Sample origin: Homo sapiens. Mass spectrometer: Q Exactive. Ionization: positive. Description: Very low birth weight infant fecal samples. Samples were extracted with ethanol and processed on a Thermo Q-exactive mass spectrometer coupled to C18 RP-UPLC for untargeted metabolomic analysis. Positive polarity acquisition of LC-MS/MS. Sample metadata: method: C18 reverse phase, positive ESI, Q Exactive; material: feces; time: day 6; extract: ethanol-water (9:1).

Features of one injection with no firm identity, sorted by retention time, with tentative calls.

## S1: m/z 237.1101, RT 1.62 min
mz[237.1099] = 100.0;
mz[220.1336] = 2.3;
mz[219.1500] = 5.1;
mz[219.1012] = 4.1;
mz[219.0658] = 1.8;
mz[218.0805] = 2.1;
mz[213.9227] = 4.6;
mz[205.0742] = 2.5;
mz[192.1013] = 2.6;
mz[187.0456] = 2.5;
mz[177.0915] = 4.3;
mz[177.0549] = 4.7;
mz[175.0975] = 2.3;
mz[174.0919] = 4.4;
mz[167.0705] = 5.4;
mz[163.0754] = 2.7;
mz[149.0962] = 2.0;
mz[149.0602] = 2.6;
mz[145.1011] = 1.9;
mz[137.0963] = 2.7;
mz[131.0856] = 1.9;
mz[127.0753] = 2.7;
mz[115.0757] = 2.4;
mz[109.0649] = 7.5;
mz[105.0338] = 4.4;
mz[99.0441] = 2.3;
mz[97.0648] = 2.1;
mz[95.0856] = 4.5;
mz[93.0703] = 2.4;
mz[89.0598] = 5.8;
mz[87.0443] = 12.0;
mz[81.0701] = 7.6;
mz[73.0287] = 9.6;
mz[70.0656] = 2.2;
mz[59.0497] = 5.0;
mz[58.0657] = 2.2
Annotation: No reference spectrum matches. No confident formula. By mass alone: 145.1011 C11H13+, 115.0757 C6H11O2+, 95.0856 C7H11+, 93.0703 C7H9+, 89.0598 C4H9O2+, 87.0443 C4H7O2+, 81.0701 C6H9+, 73.0287 C3H5O2+, 70.0656 C4H8N+, 59.0497 C3H7O+, 58.0657 C3H8N+. Commonly read as 89.0598 (polyethylene glycol unit), 70.0656 (proline immonium), though other structures fit.

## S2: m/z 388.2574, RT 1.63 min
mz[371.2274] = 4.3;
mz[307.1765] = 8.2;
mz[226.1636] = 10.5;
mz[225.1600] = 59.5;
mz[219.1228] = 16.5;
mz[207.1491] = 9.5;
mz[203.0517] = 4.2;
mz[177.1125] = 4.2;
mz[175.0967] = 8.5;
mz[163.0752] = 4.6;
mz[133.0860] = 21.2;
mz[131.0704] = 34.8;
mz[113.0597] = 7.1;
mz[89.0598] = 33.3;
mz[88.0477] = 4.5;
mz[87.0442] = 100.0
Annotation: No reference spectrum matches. No confident formula. By mass alone: 89.0598 C4H9O2+, 87.0442 C4H7O2+. Commonly read as 89.0598 (polyethylene glycol unit), though other structures fit.

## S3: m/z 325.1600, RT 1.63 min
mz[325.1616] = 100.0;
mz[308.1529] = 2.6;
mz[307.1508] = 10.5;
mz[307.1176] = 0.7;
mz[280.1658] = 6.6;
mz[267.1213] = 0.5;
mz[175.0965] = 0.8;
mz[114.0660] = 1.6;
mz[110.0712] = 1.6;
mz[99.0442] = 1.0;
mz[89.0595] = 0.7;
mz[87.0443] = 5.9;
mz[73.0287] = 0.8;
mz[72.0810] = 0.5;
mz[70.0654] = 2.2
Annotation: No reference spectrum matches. Formula candidates: C13H21N6O4+ (score 0.27, explains 88%). Losses from the precursor: H2O to 307.1508. By mass alone: 114.0660 C4H8N3O+, 110.0712 C5H8N3+, 89.0595 C4H9O2+, 87.0443 C4H7O2+, 73.0287 C3H5O2+, 72.0810 C4H10N+, 70.0654 C4H8N+. Commonly read as 70.0654 (proline immonium), though other structures fit.

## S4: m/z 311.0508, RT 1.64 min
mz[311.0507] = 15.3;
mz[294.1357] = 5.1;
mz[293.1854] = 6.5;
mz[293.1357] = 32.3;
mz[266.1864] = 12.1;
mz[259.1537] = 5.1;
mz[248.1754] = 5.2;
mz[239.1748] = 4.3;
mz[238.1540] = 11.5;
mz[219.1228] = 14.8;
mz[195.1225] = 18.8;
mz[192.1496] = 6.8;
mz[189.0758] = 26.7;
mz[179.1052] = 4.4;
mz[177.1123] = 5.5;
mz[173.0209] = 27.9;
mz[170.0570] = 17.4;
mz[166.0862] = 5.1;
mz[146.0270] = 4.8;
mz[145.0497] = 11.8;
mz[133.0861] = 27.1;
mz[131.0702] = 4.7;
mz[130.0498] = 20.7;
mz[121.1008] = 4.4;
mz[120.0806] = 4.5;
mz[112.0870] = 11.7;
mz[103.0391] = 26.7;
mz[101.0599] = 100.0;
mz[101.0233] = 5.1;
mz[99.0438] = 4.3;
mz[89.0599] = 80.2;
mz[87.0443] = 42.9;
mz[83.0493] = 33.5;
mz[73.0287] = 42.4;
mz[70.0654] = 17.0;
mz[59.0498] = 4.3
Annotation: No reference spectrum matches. No confident formula. By mass alone: 130.0498 C5H8NO3+, 103.0391 C4H7O3+, 101.0233 C4H5O3+, 89.0599 C4H9O2+, 87.0443 C4H7O2+, 73.0287 C3H5O2+, 70.0654 C4H8N+. Commonly read as 89.0599 (polyethylene glycol unit), 70.0654 (proline immonium), though other structures fit.

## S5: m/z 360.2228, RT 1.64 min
mz[307.1750] = 4.4 <C14H27O7+ (loss of 2 H2O + NH3)>;
mz[219.1231] = 9.4;
mz[181.0497] = 23.4 <C9H9O4+ (loss of C5H25NO5)>;
mz[175.0968] = 5.2 <C8H15O4+ (loss of C6H19NO5)>;
mz[163.0756] = 6.6 <C10H11O2+ (loss of C4H23NO7)>;
mz[131.0704] = 23.7 <C6H11O3+>;
mz[113.0598] = 6.5 <C6H9O2+>;
mz[89.0599] = 9.5 <C4H9O2+>;
mz[88.0475] = 5.0;
mz[87.0443] = 100.0 <C4H7O2+>
Annotation: Tentative composition C14H34NO9+.

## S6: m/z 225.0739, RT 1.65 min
mz[225.0740] = 100.0 <precursor>;
mz[207.1358] = 10.5;
mz[207.1016] = 5.7;
mz[201.0437] = 5.2;
mz[189.1280] = 3.9;
mz[189.0907] = 4.9;
mz[183.0315] = 3.9;
mz[179.1059] = 4.1;
mz[167.1072] = 5.2;
mz[165.0906] = 5.4;
mz[165.0550] = 8.1 <C9H9O3+ (loss of H5NaO2)>;
mz[161.0961] = 7.0;
mz[155.9752] = 4.7;
mz[149.0962] = 10.6;
mz[147.1171] = 4.3;
mz[147.0811] = 5.2;
mz[141.9588] = 3.9;
mz[137.0960] = 4.8;
mz[125.0963] = 5.3;
mz[123.0806] = 7.2 <C8H11O+ (loss of CH3NaO4)>;
mz[121.1012] = 5.0;
mz[121.0648] = 6.3 <C8H9O+ (loss of CH5NaO4)>;
mz[119.0856] = 7.1;
mz[113.9639] = 4.7;
mz[112.0395] = 9.2;
mz[109.1013] = 5.1;
mz[109.0648] = 5.9 <C7H9O+ (loss of C2H5NaO4)>;
mz[107.0858] = 7.9 <C8H11+ (loss of CH3NaO5)>;
mz[105.0700] = 4.2 <C8H9+ (loss of CH5NaO5)>;
mz[99.0442] = 16.3 <C5H7O2+ (loss of C4H7NaO3)>;
mz[97.0648] = 4.2 <C6H9O+ (loss of C3H5NaO4)>;
mz[95.0857] = 5.0 <C7H11+ (loss of C2H3NaO5)>;
mz[95.0493] = 8.4 <C6H7O+ (loss of C3H7NaO4)>;
mz[93.0701] = 8.9 <C7H9+ (loss of C2H5NaO5)>;
mz[85.0650] = 16.1 <C5H9O+ (loss of C4H5NaO4)>;
mz[71.0495] = 7.6 <C4H7O+ (loss of C5H7NaO4)>
Annotation: C9H14NaO5+; most likely C9H14O5 as [M+Na]+. No structure assigned.

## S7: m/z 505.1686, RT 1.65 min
mz[505.1676] = 42.9 <precursor>;
mz[327.1544] = 4.3;
mz[325.1049] = 12.7 <C17H18NaO5+ (loss of C6H12O6)>;
mz[279.1344] = 6.8 <C17H20NaO2+>;
mz[204.0568] = 5.7;
mz[203.0528] = 100.0 <C6H12NaO6+>;
mz[140.0681] = 4.7;
mz[137.0599] = 14.8 <C8H9O2+>
Annotation: Tentatively Hovetrichoside A, COc1cc(C(CO)C(OC2OC(CO)C(O)C(O)C2O)c2ccc(O)c(OC)c2)ccc1O or a related isomer (C23H30O11, [M+Na]+). Class: Stilbenes.
Ranked candidates for C23H30O11 [M+Na]+: Hovetrichoside A, COc1cc(C(CO)C(OC2OC(CO)C(O)C(O)C2O)c2ccc(O)c(OC)c2)ccc1O, p=60%; not listed, p=40%

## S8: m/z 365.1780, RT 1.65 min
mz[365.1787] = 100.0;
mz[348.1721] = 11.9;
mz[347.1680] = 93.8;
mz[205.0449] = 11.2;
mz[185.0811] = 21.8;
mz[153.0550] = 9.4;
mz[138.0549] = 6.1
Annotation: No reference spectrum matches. No confident formula. Losses from the precursor: H2O to 347.1680. By mass alone: 153.0550 C8H9O3+.

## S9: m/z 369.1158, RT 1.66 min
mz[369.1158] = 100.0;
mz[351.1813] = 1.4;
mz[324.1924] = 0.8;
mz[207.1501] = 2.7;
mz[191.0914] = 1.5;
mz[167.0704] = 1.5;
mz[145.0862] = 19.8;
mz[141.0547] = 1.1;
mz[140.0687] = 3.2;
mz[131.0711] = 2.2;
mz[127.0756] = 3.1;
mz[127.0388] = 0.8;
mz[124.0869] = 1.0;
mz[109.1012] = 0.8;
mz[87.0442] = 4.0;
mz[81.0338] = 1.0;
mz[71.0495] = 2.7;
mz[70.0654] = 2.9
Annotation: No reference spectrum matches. Formula candidates: C13H17N6O7+ (score 0.10, explains 84%). By mass alone: 131.0711 C6H11O3+, 124.0869 C6H10N3+, 87.0442 C4H7O2+, 81.0338 C5H5O+, 71.0495 C4H7O+, 70.0654 C4H8N+.

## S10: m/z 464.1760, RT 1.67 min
mz[271.0814] = 6.8 <C12H15O7+ (loss of C7H15NO5)>;
mz[249.0759] = 22.3 <C13H13O5+>;
mz[247.0813] = 10.2 <C10H15O7+>;
mz[231.0654] = 16.4 <C13H11O4+>;
mz[207.0655] = 18.8 <C11H11O4+>;
mz[205.0481] = 4.6;
mz[203.0700] = 4.7 <C12H11O3+>;
mz[187.0604] = 8.3 <C8H11O5+>;
mz[169.0497] = 6.9 <C8H9O4+>;
mz[163.0603] = 26.3 <C6H11O5+>;
mz[146.0530] = 4.2;
mz[145.0497] = 70.8 <C6H9O4+>;
mz[128.0424] = 5.7;
mz[127.0391] = 100.0 <C6H7O3+>;
mz[109.0285] = 17.0 <C6H5O2+>;
mz[103.0391] = 75.7 <C4H7O3+>;
mz[99.0442] = 15.2 <C5H7O2+>;
mz[97.0285] = 21.2 <C5H5O2+>;
mz[85.0286] = 56.2 <C4H5O2+>;
mz[69.0339] = 4.2 <C4H5O+>
Annotation: Tentatively COc1cc(OC2OC(COC(=O)CC(C)(O)CC(=O)O)C(O)C(O)C2O)ccc1O or a related isomer (C19H26O12, [M+NH4]+).
Ranked candidates for C19H26O12 [M+NH4]+: COc1cc(OC2OC(COC(=O)CC(C)(O)CC(=O)O)C(O)C(O)C2O)ccc1O, p=28%; not listed, p=72%

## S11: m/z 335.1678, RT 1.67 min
mz[335.1674] = 42.7 <precursor>;
mz[304.1447] = 14.5;
mz[303.1411] = 100.0 <C12H24NaO7+ (loss of CH4O)>
Annotation: Tentative composition C13H28NaO8+.

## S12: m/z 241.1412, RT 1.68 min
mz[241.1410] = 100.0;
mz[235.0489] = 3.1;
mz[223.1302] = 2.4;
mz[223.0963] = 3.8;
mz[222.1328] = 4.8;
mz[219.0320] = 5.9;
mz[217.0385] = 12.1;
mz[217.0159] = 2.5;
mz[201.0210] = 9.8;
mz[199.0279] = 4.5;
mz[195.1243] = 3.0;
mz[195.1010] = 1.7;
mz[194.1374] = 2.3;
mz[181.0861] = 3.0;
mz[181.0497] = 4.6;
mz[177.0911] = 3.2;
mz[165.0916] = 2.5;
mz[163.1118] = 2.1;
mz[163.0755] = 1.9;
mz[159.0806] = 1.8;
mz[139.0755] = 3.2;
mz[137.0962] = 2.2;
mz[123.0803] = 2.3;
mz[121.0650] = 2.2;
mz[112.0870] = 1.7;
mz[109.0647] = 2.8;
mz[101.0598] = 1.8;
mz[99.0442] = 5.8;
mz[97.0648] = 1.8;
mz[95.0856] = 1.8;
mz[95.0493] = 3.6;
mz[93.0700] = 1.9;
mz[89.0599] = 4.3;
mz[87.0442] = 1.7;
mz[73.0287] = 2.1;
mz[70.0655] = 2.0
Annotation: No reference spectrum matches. No confident formula. Losses from the precursor: H2O to 223.1302. By mass alone: 89.0599 C4H9O2+, 87.0442 C4H7O2+, 73.0287 C3H5O2+, 70.0655 C4H8N+. Commonly read as 89.0599 (polyethylene glycol unit), 70.0655 (proline immonium), though other structures fit.

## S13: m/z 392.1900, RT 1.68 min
mz[231.0652] = 5.5;
mz[214.1158] = 12.4;
mz[213.1123] = 100.0 <C11H17O4+ (loss of C6H13NO5)>;
mz[196.1049] = 4.2;
mz[195.1017] = 35.6 <C11H15O3+ (loss of C6H15NO6)>;
mz[185.0812] = 9.9 <C9H13O4+>;
mz[168.0739] = 5.2;
mz[167.0705] = 67.4 <C9H11O3+>;
mz[167.0342] = 8.8 <C8H7O4+>;
mz[164.0787] = 4.3;
mz[163.0756] = 35.1 <C10H11O2+>;
mz[150.0267] = 10.9;
mz[149.0593] = 5.0 <C9H9O2+>;
mz[149.0235] = 92.6 <C8H5O3+>;
mz[137.0599] = 10.9 <C8H9O2+>;
mz[135.0806] = 6.6 <C9H11O+>;
mz[107.0492] = 10.8 <C7H7O+>;
mz[85.0286] = 5.2 <C4H5O2+>;
mz[71.0859] = 14.1 <C5H11+>;
mz[57.0704] = 9.1 <C4H9+>
Annotation: Tentatively Dihydrosyringin, COc1cc(CCCO)cc(OC)c1OC1OC(CO)C(O)C(O)C1O or a related isomer (C17H26O9, [M+NH4]+). Class: Organooxygen compounds.
Ranked candidates for C17H26O9 [M+NH4]+: Dihydrosyringin, COc1cc(CCCO)cc(OC)c1OC1OC(CO)C(O)C(O)C1O, p=62%; not listed, p=38%

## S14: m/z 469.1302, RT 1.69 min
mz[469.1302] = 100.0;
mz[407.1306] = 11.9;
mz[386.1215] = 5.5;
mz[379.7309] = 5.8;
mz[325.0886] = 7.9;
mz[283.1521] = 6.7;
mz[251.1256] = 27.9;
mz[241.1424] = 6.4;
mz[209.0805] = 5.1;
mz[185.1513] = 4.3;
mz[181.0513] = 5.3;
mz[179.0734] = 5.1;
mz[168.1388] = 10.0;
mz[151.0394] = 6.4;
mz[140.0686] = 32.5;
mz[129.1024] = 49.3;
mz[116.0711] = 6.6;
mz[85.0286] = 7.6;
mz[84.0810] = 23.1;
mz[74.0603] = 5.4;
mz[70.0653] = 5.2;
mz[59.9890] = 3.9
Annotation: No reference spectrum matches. No confident formula. By mass alone: 168.1388 C10H18NO+, 116.0711 C5H10NO2+, 85.0286 C4H5O2+, 84.0810 C5H10N+, 74.0603 C3H8NO+, 70.0653 C4H8N+. Commonly read as 84.0810 (lysine or pipecolate immonium), though other structures fit.

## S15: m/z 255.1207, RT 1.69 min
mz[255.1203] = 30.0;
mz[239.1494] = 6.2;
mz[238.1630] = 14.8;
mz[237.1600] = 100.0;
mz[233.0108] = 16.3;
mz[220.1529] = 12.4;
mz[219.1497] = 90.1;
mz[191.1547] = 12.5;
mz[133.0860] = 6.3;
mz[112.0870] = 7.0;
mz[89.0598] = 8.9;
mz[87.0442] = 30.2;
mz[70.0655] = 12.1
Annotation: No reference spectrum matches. No confident formula. By mass alone: 89.0598 C4H9O2+, 87.0442 C4H7O2+, 70.0655 C4H8N+.

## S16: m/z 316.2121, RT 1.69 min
mz[316.2118] = 44.2 <precursor>;
mz[281.1018] = 5.1;
mz[263.0913] = 8.8;
mz[209.0810] = 15.5;
mz[197.0809] = 13.4;
mz[194.0574] = 21.1;
mz[185.0810] = 6.0 <C9H13O4+ (loss of C7H17NO)>;
mz[182.0576] = 6.0;
mz[178.0626] = 4.3;
mz[167.0704] = 4.8 <C9H11O3+ (loss of C7H19NO2)>;
mz[150.0632] = 6.0;
mz[149.0599] = 39.0 <C9H9O2+ (loss of C7H21NO3)>;
mz[123.1169] = 21.6 <C9H15+ (loss of C7H15NO5)>;
mz[115.0390] = 5.2 <C5H7O3+>;
mz[105.0335] = 6.6 <C7H5O+>;
mz[103.0947] = 5.6;
mz[102.0914] = 100.0 <C5H12NO+>;
mz[81.0701] = 5.3 <C6H9+>;
mz[81.0337] = 4.3 <C5H5O+>;
mz[62.0605] = 5.8 <C2H8NO+>
Annotation: C16H30NO5+; most likely C16H29NO5 as [M+H]+. No structure assigned. This scan alone may not settle the call.
Ranked candidates for C16H29NO5 [M+H]+: COC(=O)CCC(=O)OCCN1C(C)(C)CC(O)CC1(C)C, p=40%; C=C(CC(=O)OC)OOCCN1C(C)(C)CC(O)CC1(C)C, p=4%; not listed, p=56%
